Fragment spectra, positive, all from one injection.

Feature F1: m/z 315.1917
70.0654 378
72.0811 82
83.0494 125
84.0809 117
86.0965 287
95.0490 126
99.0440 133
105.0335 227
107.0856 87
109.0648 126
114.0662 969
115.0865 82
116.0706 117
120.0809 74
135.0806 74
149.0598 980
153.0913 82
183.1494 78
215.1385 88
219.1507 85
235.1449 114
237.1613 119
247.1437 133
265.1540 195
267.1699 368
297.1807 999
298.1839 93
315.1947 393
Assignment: Ion formula probably C15H27N2O5+. This ion alone may not settle the call. (p = 0.65). RT 1.8 min.
Peak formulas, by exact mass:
- 315.1947 precursor
- 297.1807 C15H25N2O4+ loss of H2O
- 267.1699 C14H23N2O3+ loss of CH4O2
- 265.1540 C14H21N2O3+ loss of CH6O2
- 247.1437 C14H19N2O2+ loss of CH8O3
- 235.1449 C13H19N2O2+ loss of C2H8O3
- 215.1385 C10H19N2O3+
- 183.1494 C10H19N2O+
- 153.0913 C9H13O2+
- 149.0598 C9H9O2+
- 135.0806 C9H11O+
- 120.0809 C8H10N+
- 115.0865 C5H11N2O+
- 109.0648 C7H9O+
- 107.0856 C8H11+
- 105.0335 C7H5O+
- 99.0440 C5H7O2+
- 95.0490 C6H7O+
- 86.0965 C5H12N+
- 84.0809 C5H10N+
- 83.0494 C5H7O+
- 72.0811 C4H10N+
- 70.0654 C4H8N+

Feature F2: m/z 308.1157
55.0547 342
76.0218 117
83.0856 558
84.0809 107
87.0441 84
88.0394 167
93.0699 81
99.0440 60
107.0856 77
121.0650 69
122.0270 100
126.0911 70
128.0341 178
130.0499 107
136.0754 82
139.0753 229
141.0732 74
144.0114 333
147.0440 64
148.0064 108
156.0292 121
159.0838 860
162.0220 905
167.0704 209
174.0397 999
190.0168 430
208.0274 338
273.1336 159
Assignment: Ion formula probably C12H22NO6S+. (p = 0.59). RT 2.1 min.
Peak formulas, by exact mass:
- 208.0274 C6H10NO5S+
- 190.0168 C6H8NO4S+
- 174.0397 C6H8NO5+
- 167.0704 C9H11O3+
- 162.0220 C5H8NO3S+
- 159.0838 C8H15OS+
- 156.0292 C6H6NO4+
- 148.0064 C4H6NO3S+
- 147.0440 C9H7O2+
- 144.0114 C5H6NO2S+
- 141.0732 C8H13S+
- 139.0753 C8H11O2+
- 136.0754 C8H10NO+
- 130.0499 C5H8NO3+
- 128.0341 C5H6NO3+
- 126.0911 C7H12NO+
- 122.0270 C3H8NO2S+
- 121.0650 C8H9O+
- 107.0856 C8H11+
- 99.0440 C5H7O2+
- 93.0699 C7H9+
- 88.0394 C3H6NO2+
- 87.0441 C4H7O2+
- 84.0809 C5H10N+
- 83.0856 C6H11+
- 76.0218 C2H6NS+
- 55.0547 C4H7+

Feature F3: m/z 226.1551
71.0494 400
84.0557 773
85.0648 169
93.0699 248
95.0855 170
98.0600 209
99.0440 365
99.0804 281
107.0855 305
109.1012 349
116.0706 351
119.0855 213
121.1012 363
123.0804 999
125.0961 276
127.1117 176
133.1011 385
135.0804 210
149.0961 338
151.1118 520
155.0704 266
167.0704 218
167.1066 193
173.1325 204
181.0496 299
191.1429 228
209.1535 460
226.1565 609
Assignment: Formula candidates: C11H20N3O2+ 0.24. By mass alone: 173.1325 C13H17+, 155.0704 C8H11O3+, 133.1011 C10H13+, 121.1012 C9H13+, 119.0855 C9H11+, 116.0706 C5H10NO2+, 109.1012 C8H13+, 107.0855 C8H11+, 95.0855 C7H11+, 93.0699 C7H9+, 71.0494 C4H7O+. RT 2.1 min.

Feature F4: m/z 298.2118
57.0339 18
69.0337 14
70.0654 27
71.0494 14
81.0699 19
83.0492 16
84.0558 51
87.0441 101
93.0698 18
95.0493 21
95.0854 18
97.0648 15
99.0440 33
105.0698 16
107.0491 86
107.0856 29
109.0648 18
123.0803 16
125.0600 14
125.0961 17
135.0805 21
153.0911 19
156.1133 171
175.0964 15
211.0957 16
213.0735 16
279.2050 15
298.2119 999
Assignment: Formula candidates: C15H28N3O3+ 0.88. The first would be C15H27N3O3 as [M+H]+. Under C15H28N3O3+: fragments: 156.1133 C7H14N3O+, 153.0911 C9H13O2+, 135.0805 C9H11O+, 125.0961 C8H13O+, 125.0600 C7H9O2+, 123.0803 C8H11O+, 109.0648 C7H9O+, 107.0856 C8H11+, 107.0491 C7H7O+, 105.0698 C8H9+, 99.0440 C5H7O2+, 97.0648 C6H9O+, 95.0854 C7H11+, 95.0493 C6H7O+, 93.0698 C7H9+, 87.0441 C4H7O2+, 84.0558 C3H6N3+, 83.0492 C5H7O+, 81.0699 C6H9+, 71.0494 C4H7O+, 70.0654 C4H8N+, 69.0337 C4H5O+, 57.0339 C3H5O+. RT 2.2 min.

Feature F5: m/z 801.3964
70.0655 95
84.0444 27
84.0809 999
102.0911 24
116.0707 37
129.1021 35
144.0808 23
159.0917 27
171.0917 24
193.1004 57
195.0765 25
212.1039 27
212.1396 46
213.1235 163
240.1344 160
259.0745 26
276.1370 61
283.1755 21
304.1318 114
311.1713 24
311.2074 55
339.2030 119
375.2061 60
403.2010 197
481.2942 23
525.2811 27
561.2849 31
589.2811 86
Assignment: By mass alone: 84.0809 C5H10N+, 70.0655 C4H8N+. Commonly read as 84.0809 (lysine or pipecolate immonium), though other structures fit. RT 2.3 min.

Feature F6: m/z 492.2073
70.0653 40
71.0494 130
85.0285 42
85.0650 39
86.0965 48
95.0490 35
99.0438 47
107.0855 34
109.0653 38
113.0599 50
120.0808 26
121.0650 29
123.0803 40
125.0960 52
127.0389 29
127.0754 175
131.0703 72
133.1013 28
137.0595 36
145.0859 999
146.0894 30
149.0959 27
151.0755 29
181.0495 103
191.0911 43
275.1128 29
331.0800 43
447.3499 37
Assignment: Likely formula C21H30O12 ([M+NH4]+, ion C21H34NO12+). A better scan would help confirm this. (p = 0.84). RT 2.3 min.
Peak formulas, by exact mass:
- 191.0911 C8H15O5+
- 181.0495 C9H9O4+
- 145.0859 C7H13O3+
- 131.0703 C6H11O3+
- 127.0754 C7H11O2+
- 125.0960 C8H13O+
- 113.0599 C6H9O2+
- 99.0438 C5H7O2+
- 85.0285 C4H5O2+
- 71.0494 C4H7O+

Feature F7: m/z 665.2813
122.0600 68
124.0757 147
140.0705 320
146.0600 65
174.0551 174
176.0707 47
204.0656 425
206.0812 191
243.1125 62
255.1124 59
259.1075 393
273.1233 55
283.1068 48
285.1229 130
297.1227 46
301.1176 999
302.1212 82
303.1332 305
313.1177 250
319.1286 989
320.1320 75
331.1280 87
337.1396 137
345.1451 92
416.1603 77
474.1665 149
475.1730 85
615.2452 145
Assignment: Ion formula probably C34H41N4O10+. (p = 0.72). RT 2.4 min.
Peak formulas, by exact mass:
- 615.2452 C33H35N4O8+ loss of CH6O2
- 474.1665 C26H24N3O6+
- 416.1603 C24H22N3O4+
- 345.1451 C18H21N2O5+
- 337.1396 C16H21N2O6+
- 331.1280 C17H19N2O5+
- 319.1286 C16H19N2O5+
- 313.1177 C17H17N2O4+
- 303.1332 C16H19N2O4+
- 301.1176 C16H17N2O4+
- 297.1227 C17H17N2O3+
- 285.1229 C16H17N2O3+
- 283.1068 C16H15N2O3+
- 273.1233 C15H17N2O3+
- 259.1075 C14H15N2O3+
- 255.1124 C15H15N2O2+
- 243.1125 C14H15N2O2+
- 206.0812 C11H12NO3+
- 204.0656 C11H10NO3+
- 176.0707 C10H10NO2+
- 174.0551 C10H8NO2+
- 146.0600 C9H8NO+
- 140.0705 C7H10NO2+
- 124.0757 C7H10NO+
- 122.0600 C7H8NO+

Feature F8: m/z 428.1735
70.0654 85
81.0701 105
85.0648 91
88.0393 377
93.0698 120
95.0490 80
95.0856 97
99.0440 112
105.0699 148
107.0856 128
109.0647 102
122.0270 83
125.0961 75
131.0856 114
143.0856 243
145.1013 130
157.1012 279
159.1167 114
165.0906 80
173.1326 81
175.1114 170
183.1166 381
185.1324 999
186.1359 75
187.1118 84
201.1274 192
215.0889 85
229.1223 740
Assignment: Likely formula C20H29NO7S ([M+H]+, ion C20H30NO7S+). (p = 0.82). RT 2.4 min.
Peak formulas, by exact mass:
- 229.1223 C15H17O2+
- 215.0889 C14H15S+
- 201.1274 C14H17O+
- 187.1118 C13H15O+
- 185.1324 C14H17+
- 183.1166 C14H15+
- 175.1114 C12H15O+
- 173.1326 C13H17+
- 165.0906 C10H13O2+
- 159.1167 C12H15+
- 157.1012 C12H13+
- 145.1013 C11H13+
- 143.0856 C11H11+
- 131.0856 C10H11+
- 125.0961 C8H13O+
- 122.0270 C3H8NO2S+
- 109.0647 C7H9O+
- 107.0856 C8H11+
- 105.0699 C8H9+
- 99.0440 C5H7O2+
- 95.0856 C7H11+
- 95.0490 C6H7O+
- 93.0698 C7H9+
- 88.0393 C3H6NO2+
- 85.0648 C5H9O+
- 81.0701 C6H9+
- 70.0654 C4H8N+

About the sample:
Source given for the study: environmental samples
MS platform: Q Exactive
Study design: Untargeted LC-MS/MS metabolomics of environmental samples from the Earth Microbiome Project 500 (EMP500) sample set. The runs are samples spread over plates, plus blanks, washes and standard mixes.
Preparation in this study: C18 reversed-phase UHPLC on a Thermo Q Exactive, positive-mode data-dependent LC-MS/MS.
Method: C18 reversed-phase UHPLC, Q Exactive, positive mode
Study: EMP 500 Metabolomics
Keywords: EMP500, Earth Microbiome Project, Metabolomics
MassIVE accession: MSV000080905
